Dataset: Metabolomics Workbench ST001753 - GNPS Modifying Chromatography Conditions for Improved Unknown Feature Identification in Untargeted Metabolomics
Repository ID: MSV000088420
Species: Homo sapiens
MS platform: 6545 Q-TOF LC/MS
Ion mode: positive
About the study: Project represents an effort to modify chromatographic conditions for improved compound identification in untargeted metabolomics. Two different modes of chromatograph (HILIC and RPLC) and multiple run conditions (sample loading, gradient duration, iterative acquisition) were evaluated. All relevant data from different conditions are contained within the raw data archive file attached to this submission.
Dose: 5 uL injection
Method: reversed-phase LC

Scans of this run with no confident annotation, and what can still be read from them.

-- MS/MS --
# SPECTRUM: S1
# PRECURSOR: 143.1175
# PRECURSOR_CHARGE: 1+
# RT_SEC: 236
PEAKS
40.9702:5
51.9406:3
55.9349:5
56.9423:4
69.0341:5 (C4H5O+ loss of C3H10N2)
69.0429:4
70.0653:17 (C4H8N+ loss of C3H7NO)
72.9379:3
84.9604:25
98.0602:100 (C5H8NO+ loss of C2H7N)
110.9546:4
115.0533:16
116.0616:7
117.0548:3
126.0916:51 (C7H12NO+ loss of NH3)
Annotation: Ion formula probably C7H15N2O+. A better scan would help confirm this. (p = 0.71)

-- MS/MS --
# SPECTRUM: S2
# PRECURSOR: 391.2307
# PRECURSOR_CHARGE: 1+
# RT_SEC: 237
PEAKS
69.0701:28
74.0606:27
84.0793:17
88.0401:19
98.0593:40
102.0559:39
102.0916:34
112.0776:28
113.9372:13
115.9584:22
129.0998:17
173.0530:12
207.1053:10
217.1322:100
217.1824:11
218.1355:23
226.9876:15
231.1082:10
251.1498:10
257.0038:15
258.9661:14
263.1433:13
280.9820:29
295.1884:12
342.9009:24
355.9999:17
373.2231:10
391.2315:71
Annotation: By mass alone: 102.0916 C5H12NO+, 84.0793 C5H10N+, 74.0606 C3H8NO+, 69.0701 C5H9+.

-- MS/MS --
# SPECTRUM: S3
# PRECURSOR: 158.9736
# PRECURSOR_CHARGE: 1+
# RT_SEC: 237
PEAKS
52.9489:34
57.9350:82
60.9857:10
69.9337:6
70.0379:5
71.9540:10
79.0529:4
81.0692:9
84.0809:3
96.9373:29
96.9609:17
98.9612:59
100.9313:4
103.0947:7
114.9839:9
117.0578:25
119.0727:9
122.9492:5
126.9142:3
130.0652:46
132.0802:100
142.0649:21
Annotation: No annotation.
